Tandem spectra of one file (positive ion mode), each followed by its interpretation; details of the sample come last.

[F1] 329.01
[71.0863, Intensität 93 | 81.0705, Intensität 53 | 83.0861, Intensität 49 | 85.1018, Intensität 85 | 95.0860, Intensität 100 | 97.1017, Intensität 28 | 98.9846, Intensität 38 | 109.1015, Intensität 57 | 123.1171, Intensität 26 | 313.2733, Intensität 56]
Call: Low-mass fragments fit 123.1171 C9H15+, 109.1015 C8H13+, 97.1017 C7H13+, 95.0860 C7H11+, 85.1018 C6H13+, 83.0861 C6H11+, 81.0705 C6H9+, 71.0863 C5H11+. Retention 39.1 min.

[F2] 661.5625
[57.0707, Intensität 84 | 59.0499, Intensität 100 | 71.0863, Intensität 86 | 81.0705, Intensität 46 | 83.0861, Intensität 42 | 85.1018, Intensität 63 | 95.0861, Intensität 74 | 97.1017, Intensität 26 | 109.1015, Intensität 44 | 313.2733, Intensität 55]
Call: Low-mass fragments fit 109.1015 C8H13+, 97.1017 C7H13+, 95.0861 C7H11+, 85.1018 C6H13+, 83.0861 C6H11+, 81.0705 C6H9+, 71.0863 C5H11+, 59.0499 C3H7O+, 57.0707 C4H9+. Retention 39.1 min.

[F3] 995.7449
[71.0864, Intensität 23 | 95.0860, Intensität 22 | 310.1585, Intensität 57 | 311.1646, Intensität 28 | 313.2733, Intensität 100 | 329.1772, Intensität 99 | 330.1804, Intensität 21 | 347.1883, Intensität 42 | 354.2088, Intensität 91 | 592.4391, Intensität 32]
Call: Low-mass fragments fit 95.0860 C7H11+, 71.0864 C5H11+. Retention 39.1 min.

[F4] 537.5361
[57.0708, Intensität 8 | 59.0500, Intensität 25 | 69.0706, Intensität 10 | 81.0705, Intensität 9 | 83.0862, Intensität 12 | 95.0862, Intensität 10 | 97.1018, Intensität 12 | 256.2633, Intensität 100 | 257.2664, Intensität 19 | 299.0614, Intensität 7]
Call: Low-mass fragments fit 97.1018 C7H13+, 95.0862 C7H11+, 83.0862 C6H11+, 81.0705 C6H9+, 69.0706 C5H9+, 59.0500 C3H7O+. Retention 39.1 min.

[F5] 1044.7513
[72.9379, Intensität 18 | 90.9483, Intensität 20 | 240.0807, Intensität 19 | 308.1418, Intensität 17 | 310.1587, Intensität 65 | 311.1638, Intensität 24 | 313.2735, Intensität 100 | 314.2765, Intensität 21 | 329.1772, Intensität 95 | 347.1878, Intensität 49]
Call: No confident match or formula. Retention 39.2 min.

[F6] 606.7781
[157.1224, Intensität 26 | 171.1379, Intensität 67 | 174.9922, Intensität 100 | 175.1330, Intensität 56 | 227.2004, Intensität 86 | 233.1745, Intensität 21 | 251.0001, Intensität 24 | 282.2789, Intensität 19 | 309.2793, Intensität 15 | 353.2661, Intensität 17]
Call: Unknown. Retention 39.2 min.

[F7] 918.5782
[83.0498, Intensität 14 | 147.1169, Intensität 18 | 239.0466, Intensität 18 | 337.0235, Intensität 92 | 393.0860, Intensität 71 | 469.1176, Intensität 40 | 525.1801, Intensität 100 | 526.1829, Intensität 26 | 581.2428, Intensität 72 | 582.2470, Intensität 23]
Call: Low-mass fragments fit 147.1169 C11H15+, 83.0498 C5H7O+. Retention 39.2 min.

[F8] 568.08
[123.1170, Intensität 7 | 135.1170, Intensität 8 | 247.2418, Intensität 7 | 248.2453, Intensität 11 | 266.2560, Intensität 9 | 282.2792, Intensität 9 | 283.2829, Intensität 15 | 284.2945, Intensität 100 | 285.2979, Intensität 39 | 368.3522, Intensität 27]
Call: Low-mass fragments fit 135.1170 C10H15+, 123.1170 C9H15+. Retention 39.2 min.

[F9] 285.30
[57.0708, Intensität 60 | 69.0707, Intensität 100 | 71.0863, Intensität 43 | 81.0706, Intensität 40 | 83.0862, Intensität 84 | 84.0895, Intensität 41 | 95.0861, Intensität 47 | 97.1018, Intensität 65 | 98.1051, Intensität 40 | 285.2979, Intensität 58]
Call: Low-mass fragments fit 83.0862 C6H11+, 81.0706 C6H9+, 71.0863 C5H11+, 69.0707 C5H9+. Retention 39.2 min.

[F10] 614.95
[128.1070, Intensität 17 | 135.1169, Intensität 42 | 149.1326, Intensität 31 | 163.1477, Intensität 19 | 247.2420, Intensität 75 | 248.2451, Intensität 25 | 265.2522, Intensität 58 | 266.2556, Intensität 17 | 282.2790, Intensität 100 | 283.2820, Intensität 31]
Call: Low-mass fragments fit 149.1326 C11H17+, 135.1169 C10H15+. Retention 39.2 min.

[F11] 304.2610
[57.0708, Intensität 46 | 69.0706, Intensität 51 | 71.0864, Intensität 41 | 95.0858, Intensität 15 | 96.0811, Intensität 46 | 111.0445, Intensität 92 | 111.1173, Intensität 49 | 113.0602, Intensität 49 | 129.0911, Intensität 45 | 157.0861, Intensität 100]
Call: Low-mass fragments fit 111.1173 C8H15+, 96.0811 C6H10N+, 95.0858 C7H11+, 71.0864 C5H11+, 69.0706 C5H9+. Retention 39.2 min.

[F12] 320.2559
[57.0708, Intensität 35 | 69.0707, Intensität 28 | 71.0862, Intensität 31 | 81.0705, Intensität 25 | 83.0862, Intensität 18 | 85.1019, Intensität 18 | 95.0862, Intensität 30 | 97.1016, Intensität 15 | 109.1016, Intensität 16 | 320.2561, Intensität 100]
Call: Low-mass fragments fit 109.1016 C8H13+, 97.1016 C7H13+, 95.0862 C7H11+, 85.1019 C6H13+, 83.0862 C6H11+, 81.0705 C6H9+, 71.0862 C5H11+, 69.0707 C5H9+. Retention 39.2 min.

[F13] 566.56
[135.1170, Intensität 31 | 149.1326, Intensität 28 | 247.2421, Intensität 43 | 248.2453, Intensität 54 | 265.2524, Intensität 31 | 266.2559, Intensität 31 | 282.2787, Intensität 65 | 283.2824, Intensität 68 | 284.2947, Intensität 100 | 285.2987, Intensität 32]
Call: Low-mass fragments fit 149.1326 C11H17+, 135.1170 C10H15+. Retention 39.2 min.

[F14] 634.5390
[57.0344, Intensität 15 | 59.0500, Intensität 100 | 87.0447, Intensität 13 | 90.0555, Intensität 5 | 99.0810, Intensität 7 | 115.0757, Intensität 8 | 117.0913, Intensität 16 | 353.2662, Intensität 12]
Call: Low-mass fragments fit 117.0913 C6H13O2+, 115.0757 C6H11O2+, 99.0810 C6H11O+, 87.0447 C4H7O2+, 59.0500 C3H7O+. Retention 39.2 min.

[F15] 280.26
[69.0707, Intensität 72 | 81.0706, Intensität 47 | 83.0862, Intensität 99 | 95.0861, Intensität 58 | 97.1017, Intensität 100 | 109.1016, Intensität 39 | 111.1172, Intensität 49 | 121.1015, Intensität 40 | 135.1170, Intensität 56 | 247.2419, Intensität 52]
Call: Low-mass fragments fit 69.0707 C5H9+. Retention 39.3 min.

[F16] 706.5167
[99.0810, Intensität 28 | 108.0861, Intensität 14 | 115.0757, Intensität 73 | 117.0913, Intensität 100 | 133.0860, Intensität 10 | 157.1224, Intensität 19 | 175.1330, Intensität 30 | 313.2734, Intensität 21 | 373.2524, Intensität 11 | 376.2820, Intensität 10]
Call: Low-mass fragments fit 117.0913 C6H13O2+, 115.0757 C6H11O2+, 99.0810 C6H11O+. Retention 39.3 min.

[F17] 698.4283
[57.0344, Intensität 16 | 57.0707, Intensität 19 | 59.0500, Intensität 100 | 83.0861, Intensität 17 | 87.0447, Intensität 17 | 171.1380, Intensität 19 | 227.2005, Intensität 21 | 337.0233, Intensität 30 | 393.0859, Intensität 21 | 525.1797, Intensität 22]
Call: Low-mass fragments fit 87.0447 C4H7O2+, 83.0861 C6H11+, 59.0500 C3H7O+. Retention 39.3 min.

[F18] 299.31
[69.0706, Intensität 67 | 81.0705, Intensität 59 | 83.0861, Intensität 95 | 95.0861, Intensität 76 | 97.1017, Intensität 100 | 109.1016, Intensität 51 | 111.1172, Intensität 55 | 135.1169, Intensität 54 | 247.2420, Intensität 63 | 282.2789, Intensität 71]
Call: Low-mass fragments fit 97.1017 C7H13+, 95.0861 C7H11+, 83.0861 C6H11+, 81.0705 C6H9+, 69.0706 C5H9+. Retention 39.4 min.

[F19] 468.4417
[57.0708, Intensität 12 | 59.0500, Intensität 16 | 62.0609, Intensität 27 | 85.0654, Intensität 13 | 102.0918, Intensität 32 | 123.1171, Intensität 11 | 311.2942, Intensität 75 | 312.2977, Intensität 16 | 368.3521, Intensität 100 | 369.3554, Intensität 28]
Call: Low-mass fragments fit 123.1171 C9H15+, 102.0918 C5H12NO+, 85.0654 C5H9O+, 62.0609 C2H8NO+, 59.0500 C3H7O+. Retention 39.4 min.

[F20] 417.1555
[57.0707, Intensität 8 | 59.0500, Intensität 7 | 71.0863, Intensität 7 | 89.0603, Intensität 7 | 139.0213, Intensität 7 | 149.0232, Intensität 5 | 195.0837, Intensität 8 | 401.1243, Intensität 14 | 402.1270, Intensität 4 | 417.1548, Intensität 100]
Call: Low-mass fragments fit 89.0603 C4H9O2+, 71.0863 C5H11+, 59.0500 C3H7O+. Often a marker: 89.0603 (polyethylene glycol unit); isomers are possible. Retention 39.4 min.

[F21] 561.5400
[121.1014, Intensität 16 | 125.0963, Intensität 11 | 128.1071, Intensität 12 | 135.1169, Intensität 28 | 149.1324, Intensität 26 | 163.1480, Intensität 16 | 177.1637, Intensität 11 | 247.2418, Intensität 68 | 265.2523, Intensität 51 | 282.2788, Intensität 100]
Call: Low-mass fragments fit 135.1169 C10H15+, 125.0963 C8H13O+, 121.1014 C9H13+. Retention 39.4 min.

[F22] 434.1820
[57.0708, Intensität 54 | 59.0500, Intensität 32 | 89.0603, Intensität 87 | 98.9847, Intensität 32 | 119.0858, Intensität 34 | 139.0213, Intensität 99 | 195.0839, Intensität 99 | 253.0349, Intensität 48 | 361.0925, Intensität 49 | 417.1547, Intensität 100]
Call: Low-mass fragments fit 119.0858 C9H11+, 89.0603 C4H9O2+, 59.0500 C3H7O+. Often a marker: 89.0603 (polyethylene glycol unit); isomers are possible. Retention 39.4 min.

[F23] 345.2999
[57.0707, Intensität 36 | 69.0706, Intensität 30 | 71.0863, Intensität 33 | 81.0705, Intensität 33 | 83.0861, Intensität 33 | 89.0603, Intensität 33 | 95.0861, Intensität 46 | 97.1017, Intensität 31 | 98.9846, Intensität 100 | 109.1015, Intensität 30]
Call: Low-mass fragments fit 109.1015 C8H13+, 97.1017 C7H13+, 95.0861 C7H11+, 89.0603 C4H9O2+, 83.0861 C6H11+, 81.0705 C6H9+, 71.0863 C5H11+, 69.0706 C5H9+, 57.0707 C4H9+. Often a marker: 89.0603 (polyethylene glycol unit); isomers are possible. Retention 39.4 min.

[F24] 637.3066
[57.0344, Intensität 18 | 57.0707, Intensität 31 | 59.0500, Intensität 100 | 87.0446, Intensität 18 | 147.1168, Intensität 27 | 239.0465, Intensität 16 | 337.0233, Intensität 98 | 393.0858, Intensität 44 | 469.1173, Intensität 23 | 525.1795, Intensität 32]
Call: Low-mass fragments fit 87.0446 C4H7O2+, 59.0500 C3H7O+, 57.0707 C4H9+. Retention 39.5 min.

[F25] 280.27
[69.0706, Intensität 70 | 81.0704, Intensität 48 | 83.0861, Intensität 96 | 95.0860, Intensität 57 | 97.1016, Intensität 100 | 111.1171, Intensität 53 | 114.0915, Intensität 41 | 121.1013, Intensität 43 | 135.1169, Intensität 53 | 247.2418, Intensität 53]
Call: Low-mass fragments fit 69.0706 C5H9+. Retention 39.5 min.

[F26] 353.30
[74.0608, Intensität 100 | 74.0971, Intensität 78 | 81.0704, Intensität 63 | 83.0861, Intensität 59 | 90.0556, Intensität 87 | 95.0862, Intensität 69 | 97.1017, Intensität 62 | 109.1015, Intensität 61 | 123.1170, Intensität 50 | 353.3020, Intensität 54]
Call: Low-mass fragments fit 123.1170 C9H15+, 109.1015 C8H13+, 97.1017 C7H13+, 95.0862 C7H11+, 90.0556 C3H8NO2+, 83.0861 C6H11+, 81.0704 C6H9+, 74.0971 C4H12N+, 74.0608 C3H8NO+. Retention 39.5 min.

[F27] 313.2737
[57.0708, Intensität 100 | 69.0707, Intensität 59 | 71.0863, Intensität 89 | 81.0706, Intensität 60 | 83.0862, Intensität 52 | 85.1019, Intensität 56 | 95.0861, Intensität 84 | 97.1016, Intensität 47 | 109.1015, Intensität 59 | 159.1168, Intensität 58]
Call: Low-mass fragments fit 109.1015 C8H13+, 97.1016 C7H13+, 95.0861 C7H11+, 85.1019 C6H13+, 83.0862 C6H11+, 81.0706 C6H9+, 71.0863 C5H11+, 69.0707 C5H9+. Retention 39.5 min.

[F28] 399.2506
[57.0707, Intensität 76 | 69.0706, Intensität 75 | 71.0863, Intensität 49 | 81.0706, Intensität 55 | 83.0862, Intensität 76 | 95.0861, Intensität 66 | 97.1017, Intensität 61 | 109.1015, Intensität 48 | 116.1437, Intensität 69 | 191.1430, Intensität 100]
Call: Low-mass fragments fit 116.1437 C7H18N+, 109.1015 C8H13+, 97.1017 C7H13+, 95.0861 C7H11+, 83.0862 C6H11+, 81.0706 C6H9+, 71.0863 C5H11+, 69.0706 C5H9+. Retention 39.5 min.

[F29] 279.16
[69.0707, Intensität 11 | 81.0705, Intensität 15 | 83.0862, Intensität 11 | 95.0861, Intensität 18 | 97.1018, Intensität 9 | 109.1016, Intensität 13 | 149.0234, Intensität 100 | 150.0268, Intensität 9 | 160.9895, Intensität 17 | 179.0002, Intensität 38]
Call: Low-mass fragments fit 109.1016 C8H13+, 97.1018 C7H13+, 95.0861 C7H11+, 83.0862 C6H11+, 81.0705 C6H9+, 69.0707 C5H9+. Retention 39.5 min.

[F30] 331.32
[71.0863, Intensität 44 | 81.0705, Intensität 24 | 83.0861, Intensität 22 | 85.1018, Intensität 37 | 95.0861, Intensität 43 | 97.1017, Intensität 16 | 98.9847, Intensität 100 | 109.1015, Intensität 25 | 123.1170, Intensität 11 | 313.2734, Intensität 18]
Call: Low-mass fragments fit 123.1170 C9H15+, 109.1015 C8H13+, 97.1017 C7H13+, 95.0861 C7H11+, 85.1018 C6H13+, 83.0861 C6H11+, 81.0705 C6H9+, 71.0863 C5H11+. Retention 39.6 min.

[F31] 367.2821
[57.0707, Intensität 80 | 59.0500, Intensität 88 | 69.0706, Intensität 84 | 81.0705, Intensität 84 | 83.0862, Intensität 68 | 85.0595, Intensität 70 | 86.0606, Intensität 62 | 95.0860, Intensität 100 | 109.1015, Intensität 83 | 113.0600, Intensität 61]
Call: Low-mass fragments fit 113.0600 C6H9O2+, 109.1015 C8H13+, 95.0860 C7H11+, 86.0606 C4H8NO+, 83.0862 C6H11+, 81.0705 C6H9+, 69.0706 C5H9+, 59.0500 C3H7O+, 57.0707 C4H9+. Retention 39.6 min.

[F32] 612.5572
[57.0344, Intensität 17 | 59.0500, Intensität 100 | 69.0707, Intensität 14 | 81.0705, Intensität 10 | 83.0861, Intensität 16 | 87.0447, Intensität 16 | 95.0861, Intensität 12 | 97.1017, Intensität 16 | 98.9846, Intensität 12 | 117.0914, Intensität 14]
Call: Low-mass fragments fit 117.0914 C6H13O2+, 97.1017 C7H13+, 95.0861 C7H11+, 87.0447 C4H7O2+, 83.0861 C6H11+, 81.0705 C6H9+, 69.0707 C5H9+, 59.0500 C3H7O+. Retention 39.6 min.

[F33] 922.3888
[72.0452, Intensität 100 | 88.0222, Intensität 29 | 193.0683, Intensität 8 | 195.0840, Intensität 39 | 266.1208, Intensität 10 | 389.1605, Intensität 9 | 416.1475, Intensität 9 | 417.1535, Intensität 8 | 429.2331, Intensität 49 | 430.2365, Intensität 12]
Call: Low-mass fragments fit 72.0452 C3H6NO+. Retention 39.7 min.

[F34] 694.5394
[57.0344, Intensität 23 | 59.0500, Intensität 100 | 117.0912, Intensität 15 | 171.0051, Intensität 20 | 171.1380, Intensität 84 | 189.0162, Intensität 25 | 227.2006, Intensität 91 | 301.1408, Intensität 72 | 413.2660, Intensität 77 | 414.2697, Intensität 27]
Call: Low-mass fragments fit 117.0912 C6H13O2+, 59.0500 C3H7O+. Retention 39.7 min.

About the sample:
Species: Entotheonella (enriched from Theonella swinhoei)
MS platform: Q Exactive
Study: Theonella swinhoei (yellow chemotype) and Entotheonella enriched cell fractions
